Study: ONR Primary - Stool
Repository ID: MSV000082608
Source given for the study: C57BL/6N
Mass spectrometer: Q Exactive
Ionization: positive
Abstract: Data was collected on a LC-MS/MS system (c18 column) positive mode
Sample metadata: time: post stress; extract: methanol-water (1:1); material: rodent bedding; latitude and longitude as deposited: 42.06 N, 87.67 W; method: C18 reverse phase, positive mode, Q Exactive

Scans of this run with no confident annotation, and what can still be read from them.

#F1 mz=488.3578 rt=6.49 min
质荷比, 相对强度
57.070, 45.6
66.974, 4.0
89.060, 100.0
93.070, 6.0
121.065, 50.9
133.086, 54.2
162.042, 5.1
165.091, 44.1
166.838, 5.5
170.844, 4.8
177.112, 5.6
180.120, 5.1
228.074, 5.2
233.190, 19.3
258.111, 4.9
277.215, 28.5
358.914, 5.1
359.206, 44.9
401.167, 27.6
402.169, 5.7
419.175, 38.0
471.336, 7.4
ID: [M+NH4]+ of C26H46O7, probably CC(C)(C)CC(C)(C)c1ccc(OCCOCCOCCOCCOCCOCCO)cc1.
Candidates for C26H46O7 [M+NH4]+, with the chance of each: CC(C)(C)CC(C)(C)c1ccc(OCCOCCOCCOCCOCCOCCO)cc1 (75%); something else (25%)
Peak formulas, by exact mass: 57.070 = C4H9+; 93.070 = C7H9+; 121.065 = C8H9O+; 165.091 = C10H13O2+; 233.190 = C16H25O+; 359.206 = C18H31O7+

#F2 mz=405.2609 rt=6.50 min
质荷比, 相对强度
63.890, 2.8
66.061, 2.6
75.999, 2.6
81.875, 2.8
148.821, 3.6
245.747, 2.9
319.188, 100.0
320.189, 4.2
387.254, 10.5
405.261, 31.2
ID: Tentatively misoprostol, CCCCC(C)(O)CC=CC1C(O)CC(=O)C1CCCCCCC(=O)OC (C22H38O5, [M+Na]+). This scan alone may not settle the call.
Candidates for C22H38O5 [M+Na]+, with the chance of each: misoprostol, CCCCC(C)(O)CC=CC1C(O)CC(=O)C1CCCCCCC(=O)OC (53%); 15(R)-15-methyl Prostaglandin F2-alpha methyl ester, CCCCCC(C)(O)C=CC1C(O)CC(O)C1CC=CCCCC(=O)OC (8%); 16,16-dimethyl Prostaglandin E1, CCCCC(C)(C)C(O)C=CC1C(O)CC(=O)C1CCCCCCC(=O)O (4%); something else (35%)
Peak formulas, by exact mass: 319.188 = C17H28NaO4+ (C5H10O lost); 405.261 = C22H38NaO5+ precursor

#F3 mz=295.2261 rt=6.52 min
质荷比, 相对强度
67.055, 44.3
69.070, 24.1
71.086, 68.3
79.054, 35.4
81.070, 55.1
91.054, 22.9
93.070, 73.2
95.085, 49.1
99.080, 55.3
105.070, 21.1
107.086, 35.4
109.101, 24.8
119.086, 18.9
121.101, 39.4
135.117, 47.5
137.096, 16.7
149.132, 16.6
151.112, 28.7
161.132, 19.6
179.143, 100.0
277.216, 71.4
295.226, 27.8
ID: Likely formula C18H30O3 ([M+H]+, ion C18H31O3+).
Peak formulas, by exact mass: 67.055 = C5H7+; 69.070 = C5H9+; 71.086 = C5H11+; 79.054 = C6H7+; 81.070 = C6H9+; 91.054 = C7H7+; 93.070 = C7H9+; 95.085 = C7H11+; 99.080 = C6H11O+; 105.070 = C8H9+; 107.086 = C8H11+; 109.101 = C8H13+; 119.086 = C9H11+; 121.101 = C9H13+; 135.117 = C10H15+; 137.096 = C9H13O+; 149.132 = C11H17+; 151.112 = C10H15O+; 161.132 = C12H17+; 179.143 = C12H19O+; 277.216 = C18H29O2+ (H2O lost); 295.226 = C18H31O3+ precursor

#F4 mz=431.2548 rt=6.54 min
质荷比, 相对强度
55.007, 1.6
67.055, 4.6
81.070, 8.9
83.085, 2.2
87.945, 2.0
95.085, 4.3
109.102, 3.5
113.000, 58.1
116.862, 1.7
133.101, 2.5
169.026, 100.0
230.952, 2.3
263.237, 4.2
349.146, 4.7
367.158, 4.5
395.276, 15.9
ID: Formula candidates: C22H40O6P+ 0.55; C24H40KO4+ 0.09. The first would be C22H39O6P as [M+H]+. Assuming C22H40O6P+: fragment formulas: 263.237 C18H31O+, 169.026 C4H10O5P+, 113.000 CH6O4P+, 95.085 C7H11+, 81.070 C6H9+, 67.055 C5H7+.

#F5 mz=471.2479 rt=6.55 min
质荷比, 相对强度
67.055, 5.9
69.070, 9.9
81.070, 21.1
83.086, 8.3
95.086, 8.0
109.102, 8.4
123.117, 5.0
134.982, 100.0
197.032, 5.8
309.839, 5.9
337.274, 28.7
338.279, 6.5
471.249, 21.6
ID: Tentatively CCCCCC=CCC=CCCCCCCCC(=O)OCC(O)COP(=O)(O)OC or a related isomer (C22H41O7P, [M+Na]+).
Candidates for C22H41O7P [M+Na]+, with the chance of each: CCCCCC=CCC=CCCCCCCCC(=O)OCC(O)COP(=O)(O)OC (53%); CCCCCC=CCC=CCCCCCCCC(=O)OC(CO)COP(=O)(O)OC (in silico) (5%); something else (42%)
Peak formulas, by exact mass: 67.055 = C5H7+; 69.070 = C5H9+; 81.070 = C6H9+; 83.086 = C6H11+; 95.086 = C7H11+; 109.102 = C8H13+; 123.117 = C9H15+; 134.982 = CH5NaO4P+; 337.274 = C21H37O3+; 471.249 = C22H41NaO7P+ precursor

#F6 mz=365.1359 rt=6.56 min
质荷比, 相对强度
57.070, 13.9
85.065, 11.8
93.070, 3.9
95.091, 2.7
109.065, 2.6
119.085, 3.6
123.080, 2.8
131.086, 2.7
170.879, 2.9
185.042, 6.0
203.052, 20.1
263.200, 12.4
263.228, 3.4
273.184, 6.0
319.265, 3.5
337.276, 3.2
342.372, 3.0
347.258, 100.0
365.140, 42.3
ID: Tentative composition C20H22NaO5+. This scan alone may not settle the call.

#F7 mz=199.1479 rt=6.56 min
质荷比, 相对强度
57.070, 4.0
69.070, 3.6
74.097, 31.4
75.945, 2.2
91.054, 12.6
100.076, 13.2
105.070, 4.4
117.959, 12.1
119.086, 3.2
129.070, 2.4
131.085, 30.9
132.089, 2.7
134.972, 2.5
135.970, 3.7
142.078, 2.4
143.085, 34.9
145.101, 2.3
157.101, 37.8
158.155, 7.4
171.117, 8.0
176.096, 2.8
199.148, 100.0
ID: Tentative composition C15H19+.
Peak formulas, by exact mass: 57.070 = C4H9+; 69.070 = C5H9+; 91.054 = C7H7+; 105.070 = C8H9+ (C7H10 lost); 119.086 = C9H11+ (C6H8 lost); 129.070 = C10H9+ (C5H10 lost); 131.085 = C10H11+ (C5H8 lost); 143.085 = C11H11+ (C4H8 lost); 145.101 = C11H13+ (C4H6 lost); 157.101 = C12H13+ (C3H6 lost); 171.117 = C13H15+ (C2H4 lost); 199.148 = C15H19+ precursor

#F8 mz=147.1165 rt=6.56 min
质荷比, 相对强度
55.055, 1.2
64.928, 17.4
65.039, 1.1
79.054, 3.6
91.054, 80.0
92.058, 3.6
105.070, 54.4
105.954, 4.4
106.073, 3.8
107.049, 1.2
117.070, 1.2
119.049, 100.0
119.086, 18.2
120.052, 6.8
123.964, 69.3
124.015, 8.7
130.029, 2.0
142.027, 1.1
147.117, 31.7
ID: Tentative composition C11H15+.

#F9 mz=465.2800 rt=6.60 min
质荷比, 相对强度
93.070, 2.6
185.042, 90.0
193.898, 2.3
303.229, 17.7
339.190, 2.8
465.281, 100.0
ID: Tentative composition C24H42NaO7+. This scan alone may not settle the call.
Peak formulas, by exact mass: 185.042 = C6H10NaO5+; 303.229 = C18H32NaO2+; 465.281 = C24H42NaO7+ precursor

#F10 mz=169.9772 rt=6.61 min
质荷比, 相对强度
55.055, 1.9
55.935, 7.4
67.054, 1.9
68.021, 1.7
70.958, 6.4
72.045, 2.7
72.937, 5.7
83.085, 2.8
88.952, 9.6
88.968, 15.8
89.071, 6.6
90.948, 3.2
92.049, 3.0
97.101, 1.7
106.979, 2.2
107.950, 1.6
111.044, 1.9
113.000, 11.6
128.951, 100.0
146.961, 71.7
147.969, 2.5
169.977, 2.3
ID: Reads as inorganic or metal-containing ion.

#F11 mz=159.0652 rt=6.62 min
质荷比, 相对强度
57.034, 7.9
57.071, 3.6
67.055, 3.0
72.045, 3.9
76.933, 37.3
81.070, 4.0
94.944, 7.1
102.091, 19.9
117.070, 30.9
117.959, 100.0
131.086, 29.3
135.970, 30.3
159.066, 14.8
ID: Reads as inorganic or metal-containing ion. This scan alone may not settle the call.

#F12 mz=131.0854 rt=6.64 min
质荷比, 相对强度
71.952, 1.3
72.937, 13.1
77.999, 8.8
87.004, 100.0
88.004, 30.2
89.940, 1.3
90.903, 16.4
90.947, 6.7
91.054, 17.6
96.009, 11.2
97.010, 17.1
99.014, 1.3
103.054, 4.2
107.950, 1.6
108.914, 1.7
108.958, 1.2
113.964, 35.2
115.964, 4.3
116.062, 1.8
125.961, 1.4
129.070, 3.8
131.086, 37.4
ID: Tentative composition C10H11+. Much of the strong signal is not assigned to this ion.

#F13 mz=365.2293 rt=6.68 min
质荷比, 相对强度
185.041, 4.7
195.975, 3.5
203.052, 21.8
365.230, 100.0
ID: Tentative composition C19H34NaO5+. This ion alone may not settle the call.

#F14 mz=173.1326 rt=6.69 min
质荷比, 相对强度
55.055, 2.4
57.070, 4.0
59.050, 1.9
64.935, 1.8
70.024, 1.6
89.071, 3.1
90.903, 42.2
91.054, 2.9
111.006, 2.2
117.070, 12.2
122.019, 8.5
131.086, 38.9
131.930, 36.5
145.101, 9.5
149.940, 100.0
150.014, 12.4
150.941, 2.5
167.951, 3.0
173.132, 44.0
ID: Ion formula C13H17+; adduct and structure open. This scan alone may not settle the call. Much of the strong signal is not assigned to this ion.

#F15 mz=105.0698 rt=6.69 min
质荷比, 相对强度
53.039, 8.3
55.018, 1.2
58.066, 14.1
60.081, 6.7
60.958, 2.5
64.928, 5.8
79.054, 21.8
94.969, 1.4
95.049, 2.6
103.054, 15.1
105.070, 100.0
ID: Ion formula C8H9+; adduct and structure open.

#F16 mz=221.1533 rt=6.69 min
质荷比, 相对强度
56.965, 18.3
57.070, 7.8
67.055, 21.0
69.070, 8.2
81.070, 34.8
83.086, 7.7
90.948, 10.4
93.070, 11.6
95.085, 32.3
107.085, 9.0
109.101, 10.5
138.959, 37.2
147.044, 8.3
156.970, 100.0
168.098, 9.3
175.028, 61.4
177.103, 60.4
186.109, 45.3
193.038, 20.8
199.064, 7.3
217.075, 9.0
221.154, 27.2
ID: Ion formula C14H21O2+; adduct and structure open. This scan alone may not settle the call. Much of the strong signal is not assigned to this ion.

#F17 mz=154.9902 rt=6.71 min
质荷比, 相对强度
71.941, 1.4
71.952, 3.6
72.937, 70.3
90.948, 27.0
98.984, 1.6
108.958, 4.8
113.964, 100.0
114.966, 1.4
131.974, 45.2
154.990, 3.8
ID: Reads as inorganic or metal-containing ion.

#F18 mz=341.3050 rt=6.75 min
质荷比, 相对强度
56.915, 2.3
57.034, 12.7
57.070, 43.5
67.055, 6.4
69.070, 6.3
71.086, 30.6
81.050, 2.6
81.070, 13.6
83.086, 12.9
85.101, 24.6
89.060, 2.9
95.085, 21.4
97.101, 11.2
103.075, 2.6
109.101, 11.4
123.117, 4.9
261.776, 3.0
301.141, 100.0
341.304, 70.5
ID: Tentative composition C21H41O3+. Possibly formed in the source.
Peak formulas, by exact mass: 57.034 = C3H5O+; 57.070 = C4H9+; 67.055 = C5H7+; 69.070 = C5H9+; 71.086 = C5H11+; 81.070 = C6H9+; 83.086 = C6H11+; 85.101 = C6H13+; 95.085 = C7H11+; 97.101 = C7H13+; 109.101 = C8H13+; 123.117 = C9H15+; 341.304 = C21H41O3+ precursor

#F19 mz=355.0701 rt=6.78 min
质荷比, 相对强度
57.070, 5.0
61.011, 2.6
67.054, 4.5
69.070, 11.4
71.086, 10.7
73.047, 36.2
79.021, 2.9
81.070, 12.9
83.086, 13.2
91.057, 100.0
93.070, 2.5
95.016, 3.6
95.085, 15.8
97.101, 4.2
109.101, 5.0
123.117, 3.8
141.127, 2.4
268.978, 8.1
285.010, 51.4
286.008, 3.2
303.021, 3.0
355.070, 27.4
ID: Reads as siloxane background ion.

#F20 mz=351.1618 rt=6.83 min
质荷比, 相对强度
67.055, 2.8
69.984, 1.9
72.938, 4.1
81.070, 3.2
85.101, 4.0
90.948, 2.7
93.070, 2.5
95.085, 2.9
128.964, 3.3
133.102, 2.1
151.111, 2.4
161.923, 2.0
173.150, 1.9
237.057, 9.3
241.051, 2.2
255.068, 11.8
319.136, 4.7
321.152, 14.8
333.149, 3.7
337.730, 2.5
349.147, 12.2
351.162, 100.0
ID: Tentative composition C19H27O4S+. This scan alone may not settle the call.
Candidates for C19H26O4S [M+H]+, with the chance of each: Propargite, C#CCOS(=O)OC1CCCCC1Oc1ccc(C(C)(C)C)cc1 (32%); something else (68%)
Peak formulas, by exact mass: 67.055 = C5H7+; 81.070 = C6H9+; 85.101 = C6H13+; 93.070 = C7H9+; 95.085 = C7H11+; 128.964 = C4HO3S+; 133.102 = C10H13+; 151.111 = C10H15O+; 237.057 = C12H13O3S+; 255.068 = C12H15O4S+ (C7H12 lost); 319.136 = C18H23O3S+ (CH4O lost); 321.152 = C18H25O3S+ (CH2O lost); 351.162 = C19H27O4S+ precursor

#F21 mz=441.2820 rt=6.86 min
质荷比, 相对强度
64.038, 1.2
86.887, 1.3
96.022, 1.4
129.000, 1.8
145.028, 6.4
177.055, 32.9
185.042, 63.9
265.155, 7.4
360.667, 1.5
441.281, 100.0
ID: Tentative composition C22H42NaO7+. This ion alone may not settle the call.
Peak formulas, by exact mass: 145.028 = C9H5O2+; 177.055 = C10H9O3+; 185.042 = C6H10NaO5+; 441.281 = C22H42NaO7+ precursor

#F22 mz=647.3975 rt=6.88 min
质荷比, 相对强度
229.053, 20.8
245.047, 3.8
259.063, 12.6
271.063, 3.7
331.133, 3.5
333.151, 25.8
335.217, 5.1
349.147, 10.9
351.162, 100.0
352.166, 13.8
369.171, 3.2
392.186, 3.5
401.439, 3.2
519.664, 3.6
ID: Unassigned.
